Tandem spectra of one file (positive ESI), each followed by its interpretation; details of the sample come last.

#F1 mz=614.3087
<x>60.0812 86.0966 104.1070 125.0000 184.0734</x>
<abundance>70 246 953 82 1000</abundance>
<annotation>"C3H10N+" "C5H12N+" "C5H14NO+" "C2H6O4P+" "C5H15NO4P+"</annotation>
Best ion formula, uncertain: C30H49NO10P+. Class: Glycerophospholipids. RT = 265 s

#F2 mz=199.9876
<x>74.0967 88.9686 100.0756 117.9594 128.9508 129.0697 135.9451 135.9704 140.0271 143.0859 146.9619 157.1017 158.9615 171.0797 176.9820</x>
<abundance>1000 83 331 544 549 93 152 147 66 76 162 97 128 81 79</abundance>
Likely inorganic or metal-containing ion. RT = 267 s

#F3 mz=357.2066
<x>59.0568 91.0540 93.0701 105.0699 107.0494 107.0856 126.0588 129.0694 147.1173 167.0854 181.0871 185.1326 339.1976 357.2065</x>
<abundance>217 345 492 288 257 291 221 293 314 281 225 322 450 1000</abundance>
<annotation>"" "C7H7+" "C7H9+" "C8H9+" "C7H7O+" "C8H11+" "" "C10H9+" "C11H15+" "C13H11+" "" "C14H17+" "" "C22H29O4+ (precursor)"</annotation>
Best ion formula, uncertain: C22H29O4+. RT = 267 s.
Structure candidates for C22H28O4 [M+H]+, most likely first: gamma-Crocetin, COC(=O)C(C)=CC=CC(C)=CC=CC=C(C)C=CC=C(C)C(=O)OC (10%); Oc1ccc(C2CCC3(CC2)OOC2(O3)C3CC4CC(C3)CC2C4)cc1 (7%); cordypyrone B, O=c1cc(O)cc(C=CC=CCCCCCCC=CC=CC=CCO)o1 (4%); none of these (79%)

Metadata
Species: Mus musculus
Acquired on: Q Exactive
Preparation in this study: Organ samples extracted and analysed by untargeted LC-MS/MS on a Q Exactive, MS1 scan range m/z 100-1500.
Sample metadata: sex: female
Data set: ABX 3D Mouse Plates 22-28
MassIVE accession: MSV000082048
